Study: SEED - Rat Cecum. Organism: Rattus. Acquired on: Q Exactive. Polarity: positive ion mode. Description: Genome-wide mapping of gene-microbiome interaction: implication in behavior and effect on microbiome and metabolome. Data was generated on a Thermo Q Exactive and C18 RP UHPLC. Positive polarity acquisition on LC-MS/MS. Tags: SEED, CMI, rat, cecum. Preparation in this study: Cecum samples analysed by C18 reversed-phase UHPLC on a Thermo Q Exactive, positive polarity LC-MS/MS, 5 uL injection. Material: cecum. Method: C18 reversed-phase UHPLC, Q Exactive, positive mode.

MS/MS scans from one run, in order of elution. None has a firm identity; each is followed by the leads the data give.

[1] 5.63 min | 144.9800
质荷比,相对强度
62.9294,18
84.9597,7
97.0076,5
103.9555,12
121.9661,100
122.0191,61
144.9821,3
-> Likely inorganic or metal-containing ion.

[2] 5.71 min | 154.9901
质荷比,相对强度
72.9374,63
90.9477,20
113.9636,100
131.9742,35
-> Likely inorganic or metal-containing ion.

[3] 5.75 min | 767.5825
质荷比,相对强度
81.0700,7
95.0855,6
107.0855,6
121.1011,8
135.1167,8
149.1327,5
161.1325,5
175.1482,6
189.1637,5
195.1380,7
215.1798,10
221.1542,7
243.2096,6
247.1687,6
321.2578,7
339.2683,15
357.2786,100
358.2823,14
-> Tentatively CC(CCC(=O)OC1CCC2(C)C(CCC3C2CC(O)C2(C)C(C(C)CCC(=O)O)CCC32)C1)C1CCC2C3CCC4CC(O)CCC4(C)C3CC(O)C12C or a related isomer (C48H78O7, [M+H]+).
Annotated peaks: m/z 81.0700 C6H9+; m/z 95.0855 C7H11+; m/z 107.0855 C8H11+; m/z 121.1011 C9H13+; m/z 135.1167 C10H15+; m/z 149.1327 C11H17+; m/z 161.1325 C12H17+; m/z 175.1482 C13H19+; m/z 189.1637 C14H21+; m/z 195.1380 C12H19O2+; m/z 215.1798 C16H23+; m/z 221.1542 C14H21O2+; m/z 243.2096 C18H27+; m/z 247.1687 C16H23O2+; m/z 321.2578 C24H33+; m/z 339.2683 C24H35O+; m/z 357.2786 C24H37O2+

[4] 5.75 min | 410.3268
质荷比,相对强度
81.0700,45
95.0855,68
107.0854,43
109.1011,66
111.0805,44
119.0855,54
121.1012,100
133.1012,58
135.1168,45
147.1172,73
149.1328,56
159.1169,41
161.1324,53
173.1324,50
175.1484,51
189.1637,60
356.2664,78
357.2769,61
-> Ion C24H44NO4+, likely [M+NH4]+ of C24H40O4; structure open.
Possible structures for C24H40O4 [M+NH4]+ (probability): 0.11 Hyodeoxycholic acid, CC(CCC(=O)O)C1CCC2C3CC(O)C4CC(O)CCC4(C)C3CCC12C; 0.07 C=C1CCCC2C1(C)CCC(C)C2(C)CCC1(C)CCC(C(C)C(=O)O)OO1; 0.07 CC(CCC(=O)O)C1CCC2C3CCC4CC(O)CCC4(C)C3C(O)CC12C; 0.05 CC(CCC(=O)O)C1CCC2C3CCC4(O)CC(O)CCC4(C)C3CCC12C; 0.04 Avideoxycholic acid, CC(CCC(=O)O)C1C(O)CC2C3CCC4CC(O)CCC4(C)C3CCC21C; 0.66 other
Annotated peaks: m/z 81.0700 C6H9+; m/z 95.0855 C7H11+; m/z 107.0854 C8H11+; m/z 109.1011 C8H13+; m/z 111.0805 C7H11O+; m/z 119.0855 C9H11+; m/z 121.1012 C9H13+; m/z 133.1012 C10H13+; m/z 135.1168 C10H15+; m/z 147.1172 C11H15+; m/z 149.1328 C11H17+; m/z 159.1169 C12H15+; m/z 161.1324 C12H17+; m/z 173.1324 C13H17+; m/z 175.1484 C13H19+; m/z 189.1637 C14H21+

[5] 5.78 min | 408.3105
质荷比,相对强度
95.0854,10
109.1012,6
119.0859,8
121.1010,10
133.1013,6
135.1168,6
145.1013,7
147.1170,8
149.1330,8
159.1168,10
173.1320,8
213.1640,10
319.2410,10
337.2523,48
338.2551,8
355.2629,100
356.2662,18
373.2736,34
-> Tentatively 7alpha-hydroxy-3-oxo-5beta-cholan-24-oate, CC(CCC(=O)O)C1CCC2C3C(O)CC4CC(=O)CCC4(C)C3CCC12C or a related isomer (C24H38O4, [M+NH4]+). Likely class: Steroids and steroid derivatives.
Possible structures for C24H38O4 [M+NH4]+ (probability): 0.30 Apocholic acid, CC(CCC(=O)O)C1CCC2=C3CCC4CC(O)CCC4(C)C3CC(O)C21C; 0.12 7alpha-hydroxy-3-oxo-5beta-cholan-24-oate, CC(CCC(=O)O)C1CCC2C3C(O)CC4CC(=O)CCC4(C)C3CCC12C; 0.58 other
Annotated peaks: m/z 95.0854 C7H11+; m/z 109.1012 C8H13+; m/z 119.0859 C9H11+; m/z 121.1010 C9H13+; m/z 133.1013 C10H13+; m/z 135.1168 C10H15+; m/z 145.1013 C11H13+; m/z 147.1170 C11H15+; m/z 149.1330 C11H17+; m/z 159.1168 C12H15+; m/z 173.1320 C13H17+; m/z 213.1640 C16H21+ (loss of C8H21NO4); m/z 319.2410 C24H31+ (loss of H11NO4); m/z 337.2523 C24H33O+ (loss of H9NO3); m/z 355.2629 C24H35O2+ (loss of 2 H2O + NH3); m/z 373.2736 C24H37O3+ (loss of H2O + NH3)

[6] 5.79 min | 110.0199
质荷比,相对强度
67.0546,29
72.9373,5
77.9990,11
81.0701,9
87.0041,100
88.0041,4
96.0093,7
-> No formula scored well. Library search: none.

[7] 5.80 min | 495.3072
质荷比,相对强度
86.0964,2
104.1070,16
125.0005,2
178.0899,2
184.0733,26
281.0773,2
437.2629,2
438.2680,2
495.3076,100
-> By mass alone: 104.1070 C5H14NO+, 86.0964 C5H12N+. No formula scored well. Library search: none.

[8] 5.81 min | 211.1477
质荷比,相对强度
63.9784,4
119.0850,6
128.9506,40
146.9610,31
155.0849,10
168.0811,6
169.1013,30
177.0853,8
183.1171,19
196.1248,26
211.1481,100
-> Ion formula C16H19+; adduct and structure open. This scan alone may not settle the call.
Annotated peaks: m/z 119.0850 C9H11+ (loss of C7H8); m/z 155.0849 C12H11+ (loss of C4H8); m/z 169.1013 C13H13+ (loss of C3H6); m/z 183.1171 C14H15+ (loss of C2H4); m/z 196.1248 C15H16+•; m/z 211.1481 C16H19+ (precursor)

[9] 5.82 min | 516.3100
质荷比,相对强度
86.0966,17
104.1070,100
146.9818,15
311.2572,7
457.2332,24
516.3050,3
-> By mass alone: 104.1070 C5H14NO+, 86.0966 C5H12N+. No formula scored well. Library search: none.

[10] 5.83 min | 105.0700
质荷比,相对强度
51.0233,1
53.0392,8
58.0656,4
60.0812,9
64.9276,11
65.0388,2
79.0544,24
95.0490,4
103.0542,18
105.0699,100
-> Ion formula C8H9+; adduct and structure open.

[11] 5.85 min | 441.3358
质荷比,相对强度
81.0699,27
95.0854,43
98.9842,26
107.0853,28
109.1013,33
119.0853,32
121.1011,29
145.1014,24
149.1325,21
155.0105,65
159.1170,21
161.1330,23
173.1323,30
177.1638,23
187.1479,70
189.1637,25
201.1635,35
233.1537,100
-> Ion formula C29H45O3+; adduct and structure open. This scan alone may not settle the call.
Annotated peaks: m/z 81.0699 C6H9+; m/z 95.0854 C7H11+; m/z 107.0853 C8H11+; m/z 109.1013 C8H13+; m/z 119.0853 C9H11+; m/z 121.1011 C9H13+; m/z 145.1014 C11H13+; m/z 149.1325 C11H17+; m/z 159.1170 C12H15+; m/z 161.1330 C12H17+; m/z 173.1323 C13H17+; m/z 177.1638 C13H21+; m/z 187.1479 C14H19+; m/z 189.1637 C14H21+; m/z 201.1635 C15H21+; m/z 233.1537 C15H21O2+

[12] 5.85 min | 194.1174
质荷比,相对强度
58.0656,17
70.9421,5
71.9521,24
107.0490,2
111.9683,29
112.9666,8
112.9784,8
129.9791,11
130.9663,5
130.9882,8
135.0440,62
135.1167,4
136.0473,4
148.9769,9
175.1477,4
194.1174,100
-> Ion C11H16NO2+, likely [M]+ of C11H16NO2; structure open.

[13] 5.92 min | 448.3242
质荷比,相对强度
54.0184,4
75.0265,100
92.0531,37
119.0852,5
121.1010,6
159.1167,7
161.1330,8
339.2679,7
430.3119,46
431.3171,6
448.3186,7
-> Best ion formula, uncertain: C27H46NO2S+.
Possible structures for C27H47NO3S [M+H-H2O]+ (probability): 0.41 CSCCNC(=O)CCC(C)C1CCC2C3C(O)CC4CC(O)CCC4(C)C3CCC12C; 0.05 CSCCNC(=O)CCC(C)C1CCC2C3CCC4CC(O)CCC4(C)C3CC(O)C12C; 0.54 other
Annotated peaks: m/z 75.0265 C3H7S+; m/z 92.0531 C3H10NS+; m/z 119.0852 C9H11+; m/z 121.1010 C9H13+; m/z 159.1167 C12H15+; m/z 161.1330 C12H17+; m/z 339.2679 C24H35O+ (loss of C3H11NOS); m/z 430.3119 C27H44NOS+ (loss of H2O)

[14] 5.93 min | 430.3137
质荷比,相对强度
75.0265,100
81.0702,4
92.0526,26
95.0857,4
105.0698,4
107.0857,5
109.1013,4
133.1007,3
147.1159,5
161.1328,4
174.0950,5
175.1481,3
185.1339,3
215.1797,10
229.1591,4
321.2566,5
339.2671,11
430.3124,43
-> Ion C27H44NOS+, likely [M+H-2H2O]+ of C27H47NO3S; structure open.
Possible structures for C27H47NO3S [M+H-2H2O]+ (probability): 0.24 CSCCNC(=O)CCC(C)C1CCC2C3C(O)CC4CC(O)CCC4(C)C3CCC12C; 0.11 CSCCNC(=O)CCC(C)C1CCC2C3CC(O)C4CC(O)CCC4(C)C3CCC12C (in silico); 0.04 CSCCNC(=O)CCC(C)C1CCC2C3CCC4CC(O)CCC4(C)C3CC(O)C12C; 0.61 other
Annotated peaks: m/z 75.0265 C3H7S+; m/z 81.0702 C6H9+; m/z 92.0526 C3H10NS+; m/z 95.0857 C7H11+; m/z 105.0698 C8H9+; m/z 107.0857 C8H11+; m/z 147.1159 C11H15+; m/z 161.1328 C12H17+; m/z 174.0950 C8H16NOS+; m/z 215.1797 C16H23+; m/z 229.1591 C16H21O+; m/z 321.2566 C24H33+ (loss of C3H11NOS); m/z 339.2671 C24H35O+ (loss of C3H9NS); m/z 430.3124 C27H44NOS+ (precursor)

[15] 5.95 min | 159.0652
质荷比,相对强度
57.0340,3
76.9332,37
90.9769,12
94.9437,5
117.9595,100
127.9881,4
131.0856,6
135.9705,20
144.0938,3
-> Likely inorganic or metal-containing ion.

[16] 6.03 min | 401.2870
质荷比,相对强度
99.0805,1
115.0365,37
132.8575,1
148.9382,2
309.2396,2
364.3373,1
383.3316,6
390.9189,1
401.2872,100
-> Best ion formula, uncertain: C20H42NaO6+. The call may need more than this one scan.
Annotated peaks: m/z 115.0365 C3H8NaO3+; m/z 309.2396 C17H34NaO3+ (loss of C3H8O3); m/z 401.2872 C20H42NaO6+ (precursor)

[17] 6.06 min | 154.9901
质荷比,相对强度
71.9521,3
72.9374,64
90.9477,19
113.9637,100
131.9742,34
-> Likely inorganic or metal-containing ion.

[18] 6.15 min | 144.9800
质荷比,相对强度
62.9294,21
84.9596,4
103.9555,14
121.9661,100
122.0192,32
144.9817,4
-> Likely inorganic or metal-containing ion.

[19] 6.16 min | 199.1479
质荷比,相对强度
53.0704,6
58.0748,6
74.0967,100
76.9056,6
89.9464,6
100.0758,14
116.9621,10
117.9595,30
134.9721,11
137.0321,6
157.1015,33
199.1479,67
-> Ion formula C15H19+; adduct and structure open. This scan alone may not settle the call. Much of the strong signal is not assigned to this ion.

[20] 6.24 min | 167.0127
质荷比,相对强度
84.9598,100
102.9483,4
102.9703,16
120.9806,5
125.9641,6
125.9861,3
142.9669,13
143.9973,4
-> Likely inorganic or metal-containing ion.

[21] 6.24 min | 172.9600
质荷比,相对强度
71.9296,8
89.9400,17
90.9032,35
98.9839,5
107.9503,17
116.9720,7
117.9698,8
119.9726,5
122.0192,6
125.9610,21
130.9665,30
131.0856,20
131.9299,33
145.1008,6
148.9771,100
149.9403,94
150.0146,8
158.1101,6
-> Likely inorganic or metal-containing ion.

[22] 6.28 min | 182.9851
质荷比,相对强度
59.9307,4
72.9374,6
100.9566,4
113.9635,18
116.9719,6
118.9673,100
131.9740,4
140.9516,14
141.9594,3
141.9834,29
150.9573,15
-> Likely inorganic or metal-containing ion.

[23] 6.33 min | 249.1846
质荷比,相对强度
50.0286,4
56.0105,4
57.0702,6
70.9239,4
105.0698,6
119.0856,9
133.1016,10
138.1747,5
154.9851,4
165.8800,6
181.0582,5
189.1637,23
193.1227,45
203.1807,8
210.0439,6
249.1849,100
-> Ion C16H25O2+, likely [M+H]+ of C16H24O2; structure open.
Annotated peaks: m/z 57.0702 C4H9+ (loss of C12H16O2); m/z 105.0698 C8H9+ (loss of C8H16O2); m/z 119.0856 C9H11+ (loss of C7H14O2); m/z 133.1016 C10H13+ (loss of C6H12O2); m/z 189.1637 C14H21+ (loss of C2H4O2); m/z 193.1227 C12H17O2+ (loss of C4H8); m/z 249.1849 C16H25O2+ (precursor)

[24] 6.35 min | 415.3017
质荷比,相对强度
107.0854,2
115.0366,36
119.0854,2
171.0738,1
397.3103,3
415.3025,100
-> Best ion formula, uncertain: C21H44NaO6+. This scan alone may not settle the call.
Annotated peaks: m/z 107.0854 C8H11+; m/z 115.0366 C3H8NaO3+; m/z 119.0854 C9H11+; m/z 415.3025 C21H44NaO6+ (precursor)

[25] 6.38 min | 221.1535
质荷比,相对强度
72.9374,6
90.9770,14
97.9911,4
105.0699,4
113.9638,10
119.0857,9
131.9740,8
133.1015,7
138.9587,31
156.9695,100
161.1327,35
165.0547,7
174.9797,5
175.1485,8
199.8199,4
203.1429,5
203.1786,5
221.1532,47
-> Best ion formula, uncertain: C14H21O2+. Much of the strong signal is not assigned to this ion.
